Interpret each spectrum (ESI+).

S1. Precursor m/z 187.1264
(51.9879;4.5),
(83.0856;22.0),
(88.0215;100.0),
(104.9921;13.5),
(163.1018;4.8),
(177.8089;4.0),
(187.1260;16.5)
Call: Likely 3-cyclohexyl-1,1-dimethylthiourea, CN(C)C(=S)NC1CCCCC1 (C9H18N2S, [M+H]+). (p = 0.74). Retention time: 35 s.
Candidates for C9H18N2S [M+H]+, with the chance of each: 74% 3-cyclohexyl-1,1-dimethylthiourea, CN(C)C(=S)NC1CCCCC1 | 26% not listed
Peak formulas, by exact mass: 83.0856 C6H11+ (*C1CCCCC1) | 88.0215 C3H6NS+ (loss of C6H13N) | 187.1260 precursor

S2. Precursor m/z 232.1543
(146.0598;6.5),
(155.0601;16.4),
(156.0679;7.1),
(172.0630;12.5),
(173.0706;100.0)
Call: Best ion formula, uncertain: C11H22NO4+. Some main peaks are unassigned, so the spectrum may be mixed. Retention time: 37 s.

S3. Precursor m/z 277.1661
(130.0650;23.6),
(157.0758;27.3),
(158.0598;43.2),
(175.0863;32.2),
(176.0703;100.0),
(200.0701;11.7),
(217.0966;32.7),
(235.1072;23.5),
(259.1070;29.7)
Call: Formula candidates: C14H21N4O2+ (76% of fragment height). The first would be C14H20N4O2 as [M+H]+. Under C14H21N4O2+: peaks explained: 217.0966 C12H13N2O2+, 176.0703 C10H10NO2+, 175.0863 C10H11N2O+, 158.0598 C10H8NO+, 157.0758 C10H9N2+, 130.0650 C9H8N+. Retention time: 38 s.

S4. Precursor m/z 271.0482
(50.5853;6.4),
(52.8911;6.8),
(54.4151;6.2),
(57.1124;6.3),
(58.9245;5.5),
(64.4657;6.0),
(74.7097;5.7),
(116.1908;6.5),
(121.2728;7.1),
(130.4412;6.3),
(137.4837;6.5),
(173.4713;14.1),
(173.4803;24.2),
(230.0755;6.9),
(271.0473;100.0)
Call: Composition C12H12KN2O3+; not identified further. Another ion of the same compound would help confirm this. Retention time: 39 s.

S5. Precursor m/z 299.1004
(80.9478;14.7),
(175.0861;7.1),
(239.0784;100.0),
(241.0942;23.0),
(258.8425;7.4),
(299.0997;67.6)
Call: Best ion formula, uncertain: C14H16N2NaO4+. (p = 0.52). Retention time: 40 s.
Peak formulas, by exact mass: 175.0861 C10H11N2O+ | 239.0784 C12H12N2NaO2+ (loss of C2H4O2) | 241.0942 C12H14N2NaO2+ (loss of C2H2O2) | 299.0997 precursor

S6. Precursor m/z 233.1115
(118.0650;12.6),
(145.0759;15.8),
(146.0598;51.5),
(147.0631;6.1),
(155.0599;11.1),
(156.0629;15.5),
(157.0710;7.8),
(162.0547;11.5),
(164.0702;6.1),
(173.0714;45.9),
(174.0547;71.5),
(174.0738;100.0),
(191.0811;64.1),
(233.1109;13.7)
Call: Composition C12H14N3O2+; not identified further. What was isolated is the M+1 isotope of that ion. (p = 0.96). Retention time: 40 s.

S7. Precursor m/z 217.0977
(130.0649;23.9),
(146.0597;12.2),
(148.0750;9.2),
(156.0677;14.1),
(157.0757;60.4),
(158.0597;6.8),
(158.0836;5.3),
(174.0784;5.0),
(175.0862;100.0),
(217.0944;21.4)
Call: Best ion formula, uncertain: C12H13N2O2+. (p = 0.58). Retention time: 40 s.
Peak formulas, by exact mass: 130.0649 C9H8N+ (loss of C3H5NO2) | 146.0597 C9H8NO+ (loss of C3H5NO) | 148.0750 C9H10NO+ (loss of C3H3NO) | 156.0677 C10H8N2+• | 157.0757 C10H9N2+ (loss of C2H4O2) | 158.0597 C10H8NO+ (loss of C2H5NO) | 175.0862 C10H11N2O+ (loss of C2H2O) | 217.0944 precursor

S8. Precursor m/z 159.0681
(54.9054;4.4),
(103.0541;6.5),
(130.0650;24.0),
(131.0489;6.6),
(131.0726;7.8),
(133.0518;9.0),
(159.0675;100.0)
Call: Precursor loses CO to 131.0726. By mass alone: 130.0650 C9H8N+, 103.0541 C8H7+. Retention time: 40 s.

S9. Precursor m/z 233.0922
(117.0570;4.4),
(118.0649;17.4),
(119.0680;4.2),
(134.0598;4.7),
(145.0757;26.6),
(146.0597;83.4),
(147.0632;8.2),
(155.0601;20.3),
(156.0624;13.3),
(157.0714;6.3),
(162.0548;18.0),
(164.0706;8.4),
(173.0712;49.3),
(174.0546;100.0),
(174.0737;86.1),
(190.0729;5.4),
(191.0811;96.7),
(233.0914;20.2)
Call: C12H13N2O3+; most likely C12H12N2O3 as [M+H]+. No structure assigned. (p = 0.75). Retention time: 41 s.
Peak formulas, by exact mass: 118.0649 C8H8N+ | 134.0598 C8H8NO+ (loss of C4H5NO2) | 145.0757 C9H9N2+ (loss of C3H4O3) | 146.0597 C9H8NO+ (loss of C3H5NO2) | 155.0601 C10H7N2+ (loss of C2H6O3) | 162.0548 C9H8NO2+ (loss of C3H5NO) | 164.0706 C9H10NO2+ (loss of C3H3NO) | 173.0712 C10H9N2O+ (loss of C2H4O2) | 174.0546 C10H8NO2+ (loss of C2H5NO) | 191.0811 C10H11N2O2+ (loss of C2H2O) | 233.0914 precursor

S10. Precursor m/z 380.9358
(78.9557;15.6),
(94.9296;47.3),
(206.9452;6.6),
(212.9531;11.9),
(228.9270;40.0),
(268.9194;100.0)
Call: Best ion formula, uncertain: C14H8KNaO5PS+. Another ion of the same compound would help confirm this. (p = 0.76). Retention time: 45 s.

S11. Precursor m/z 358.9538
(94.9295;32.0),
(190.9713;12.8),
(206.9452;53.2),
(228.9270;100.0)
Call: Likely inorganic or metal-containing ion. (p = 0.65). Retention time: 45 s.

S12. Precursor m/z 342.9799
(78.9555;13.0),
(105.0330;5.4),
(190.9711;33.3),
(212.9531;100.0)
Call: Best ion formula, uncertain: C14H9NaO5PS+. (p = 0.80). Retention time: 46 s.
Peak formulas, by exact mass: 105.0330 C7H5O+

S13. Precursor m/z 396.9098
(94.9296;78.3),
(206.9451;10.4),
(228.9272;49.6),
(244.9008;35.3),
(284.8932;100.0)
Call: Likely inorganic or metal-containing ion. (p = 0.65). Retention time: 46 s.

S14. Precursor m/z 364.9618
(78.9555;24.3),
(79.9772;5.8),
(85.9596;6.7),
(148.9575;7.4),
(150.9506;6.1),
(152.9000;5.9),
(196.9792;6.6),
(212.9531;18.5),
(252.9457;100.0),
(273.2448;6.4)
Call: Likely inorganic or metal-containing ion. (p = 0.65). Retention time: 47 s.

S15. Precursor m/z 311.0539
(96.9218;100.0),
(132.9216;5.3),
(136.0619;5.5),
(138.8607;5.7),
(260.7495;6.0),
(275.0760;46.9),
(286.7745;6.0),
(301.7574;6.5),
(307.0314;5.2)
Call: Likely inorganic or metal-containing ion. (p = 0.65). Retention time: 58 s.

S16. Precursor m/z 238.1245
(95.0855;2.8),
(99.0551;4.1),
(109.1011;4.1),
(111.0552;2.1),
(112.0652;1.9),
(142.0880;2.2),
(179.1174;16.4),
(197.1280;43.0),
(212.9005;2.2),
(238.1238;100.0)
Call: By mass alone: 109.1011 C8H13+, 95.0855 C7H11+. Retention time: 59 s.

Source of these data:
MS platform: Thermo Fusion
Material: metabolite standards
Method: positive ion mode
Run type: standard
Data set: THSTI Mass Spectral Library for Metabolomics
